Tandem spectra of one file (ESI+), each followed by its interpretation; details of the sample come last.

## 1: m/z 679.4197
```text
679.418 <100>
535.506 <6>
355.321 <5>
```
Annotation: Best ion formula, uncertain: C39H60NaO8+. This ion alone may not settle the call. RT 879 s.

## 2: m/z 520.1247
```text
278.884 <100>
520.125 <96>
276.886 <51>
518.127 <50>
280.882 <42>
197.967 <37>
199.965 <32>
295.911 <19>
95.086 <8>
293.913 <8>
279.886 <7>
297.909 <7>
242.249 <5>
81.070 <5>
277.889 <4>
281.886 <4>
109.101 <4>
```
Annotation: By mass alone: 95.086 C7H11+, 81.070 C6H9+. RT 901 s.

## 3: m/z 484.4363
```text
484.436 <100> C29H58NO4+ precursor
85.029 <50> C4H5O2+
144.102 <5> C7H14NO2+
```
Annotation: Ion formula C29H58NO4+; adduct and structure open. (p = 1.00). RT 909 s.

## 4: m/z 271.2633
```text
271.263 <100> C17H35O2+ precursor
85.101 <12> C6H13+
71.086 <7> C5H11+
89.060 <6>
95.085 <6> C7H11+
83.086 <5> C6H11+
139.112 <5> C9H15O+
81.070 <5> C6H9+
97.101 <5> C7H13+
190.000 <4>
149.133 <4> C11H17+
103.076 <4> C5H11O2+
233.226 <4>
111.080 <4> C7H11O+
135.117 <4> C10H15+
201.184 <4> C12H25O2+
251.238 <4>
97.064 <4> C6H9O+
```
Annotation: Likely formula C17H34O2 ([M+H]+, ion C17H35O2+). (p = 0.99). RT 940 s.

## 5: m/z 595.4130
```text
595.411 <100> C31H60N2NaO5S+ precursor
297.279 <25> C19H37O2+
279.268 <16> C19H35O+
298.283 <4>
104.107 <4> C5H14NO+
95.086 <4> C7H11+
592.469 <4>
280.272 <4>
261.257 <4> C19H33+
```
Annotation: Likely formula C31H60N2O5S ([M+Na]+, ion C31H60N2NaO5S+). This ion alone may not settle the call. (p = 0.82). RT 973 s.

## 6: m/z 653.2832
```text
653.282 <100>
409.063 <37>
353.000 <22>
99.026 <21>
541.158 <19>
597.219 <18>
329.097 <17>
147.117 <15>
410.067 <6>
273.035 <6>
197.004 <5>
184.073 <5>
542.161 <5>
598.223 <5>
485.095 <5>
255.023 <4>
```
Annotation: Mass differences fit C4H8 to 597.219. By mass alone: 147.117 C11H15+. RT 975 s.

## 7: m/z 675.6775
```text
338.341 <100> C22H44NO+
339.345 <22>
184.073 <19>
535.507 <11>
97.101 <8> C7H13+
95.085 <6> C7H11+
104.108 <5> C5H14NO+
536.510 <5>
137.133 <5> C10H17+
```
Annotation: Ion formula C44H87N2O2+; adduct and structure open. This scan alone may not settle the call. (p = 0.93). RT 1013 s.

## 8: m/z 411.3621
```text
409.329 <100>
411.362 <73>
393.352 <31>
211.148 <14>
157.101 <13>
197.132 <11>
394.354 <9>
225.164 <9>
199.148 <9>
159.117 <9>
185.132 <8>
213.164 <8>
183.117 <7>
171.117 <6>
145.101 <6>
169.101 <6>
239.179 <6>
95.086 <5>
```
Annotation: Ion formula C29H47O+; adduct and structure open. RT 1013 s.

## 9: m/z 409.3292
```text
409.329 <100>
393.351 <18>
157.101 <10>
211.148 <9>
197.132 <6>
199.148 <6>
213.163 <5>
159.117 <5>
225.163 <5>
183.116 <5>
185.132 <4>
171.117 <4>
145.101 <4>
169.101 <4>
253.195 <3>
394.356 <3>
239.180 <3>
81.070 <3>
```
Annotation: By mass alone: 171.117 C13H15+, 169.101 C13H13+, 159.117 C12H15+, 157.101 C12H13+, 145.101 C11H13+, 81.070 C6H9+. RT 1015 s.

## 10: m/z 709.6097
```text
115.086 <100> C5H11N2O+
709.608 <83> C42H81N2O6+ precursor
116.071 <22> C5H10NO2+
70.065 <13> C4H8N+
420.347 <8> C26H46NO3+
133.097 <8> C5H13N2O2+
159.077 <7> C6H11N2O3+
380.316 <5> C23H42NO3+
116.089 <5>
379.330 <4> C23H43N2O2+
397.342 <3>
419.364 <3>
437.375 <3>
537.526 <3>
```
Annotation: Best ion formula, uncertain: C42H81N2O6+. (p = 0.65). RT 1016 s.
Structure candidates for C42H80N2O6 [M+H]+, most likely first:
  CCCCCCCCCCCCCCCC(CC(=O)NC(CCCN)C(=O)O)OC(=O)CC(O)CCCCCCCC1CC1CCCCCC: 0.44
  something else: 0.56

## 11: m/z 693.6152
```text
115.086 <100> C5H11N2O+
693.613 <93> C42H81N2O5+ precursor
184.073 <26> C9H12O4+•
70.065 <19> C4H8N+
116.070 <19> C5H10NO2+
380.317 <13> C23H42NO3+
133.097 <9> C5H13N2O2+
551.501 <8> C35H67O4+
379.332 <8> C23H43N2O2+
116.090 <7>
523.510 <7> C34H67O3+
397.343 <7> C23H45N2O3+
537.524 <6> C35H69O3+
361.320 <5> C23H41N2O+
97.101 <5> C7H13+
```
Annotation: Likely formula C42H80N2O5 ([M+H]+, ion C42H81N2O5+). Class: Carboxylic acids and derivatives. (p = 0.94). RT 1018 s.
Structure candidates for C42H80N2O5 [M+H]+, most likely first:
  CCCCCCCCCCCCCCCC(CC(=O)NC(CCCN)C(=O)O)OC(=O)CCCCCCCCCC1CC1CCCCCC: 0.24
  CCCCCCCCCC=CCCCCCCCC(=O)OC(CCCCCCCCC)CCCCCCCC(=O)NC(CCCN)C(=O)O: 0.03
  CCCCCCCCC=CCCCCCCCCC(=O)OC(CCCCCCCCCCCCCCC)CC(=O)NC(CCCN)C(=O)O (in silico): 0.03
  something else: 0.70

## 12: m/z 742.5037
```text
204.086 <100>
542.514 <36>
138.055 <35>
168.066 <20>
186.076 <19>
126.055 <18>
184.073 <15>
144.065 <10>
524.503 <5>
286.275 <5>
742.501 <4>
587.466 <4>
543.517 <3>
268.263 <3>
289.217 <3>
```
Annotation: By mass alone: 144.065 C6H10NO3+, 138.055 C7H8NO2+, 126.055 C6H8NO2+. RT 1032 s.

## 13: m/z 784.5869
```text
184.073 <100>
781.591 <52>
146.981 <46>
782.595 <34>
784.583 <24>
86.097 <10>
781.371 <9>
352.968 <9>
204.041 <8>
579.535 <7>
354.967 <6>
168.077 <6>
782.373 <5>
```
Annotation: Likely formula C44H82NO8P ([M+H]+, ion C44H83NO8P+). RT 1058 s.

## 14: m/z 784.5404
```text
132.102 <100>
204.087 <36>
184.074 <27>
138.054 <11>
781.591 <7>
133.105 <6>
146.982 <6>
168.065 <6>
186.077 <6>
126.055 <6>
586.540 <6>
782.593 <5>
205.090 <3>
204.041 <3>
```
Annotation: By mass alone: 168.065 C8H10NO3+, 138.054 C7H8NO2+, 132.102 C6H14NO2+, 126.055 C6H8NO2+. RT 1081 s.

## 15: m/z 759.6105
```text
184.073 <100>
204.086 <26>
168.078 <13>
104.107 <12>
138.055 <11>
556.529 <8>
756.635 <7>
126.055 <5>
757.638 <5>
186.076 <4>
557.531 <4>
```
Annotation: By mass alone: 138.055 C7H8NO2+, 104.107 C5H14NO+. RT 1086 s.

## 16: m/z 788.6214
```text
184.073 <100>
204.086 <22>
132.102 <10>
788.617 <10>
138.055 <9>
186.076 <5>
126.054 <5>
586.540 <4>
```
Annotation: By mass alone: 138.055 C7H8NO2+, 132.102 C6H14NO2+, 126.054 C6H8NO2+. RT 1096 s.

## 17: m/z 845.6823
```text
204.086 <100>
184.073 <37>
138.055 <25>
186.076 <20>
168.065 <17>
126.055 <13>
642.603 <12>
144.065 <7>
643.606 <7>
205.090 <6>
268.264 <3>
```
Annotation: Mass differences fit C8H13NO5 to 642.603. By mass alone: 168.065 C8H10NO3+, 144.065 C6H10NO3+, 138.055 C7H8NO2+, 126.055 C6H8NO2+. RT 1488 s.

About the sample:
Organism: Suberea (sponge)
Extract: dichloromethane-methanol (1:1)
Method: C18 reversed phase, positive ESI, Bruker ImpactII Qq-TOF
Setting: Solomon Islands
Material: frozen sponge tissue
Dataset: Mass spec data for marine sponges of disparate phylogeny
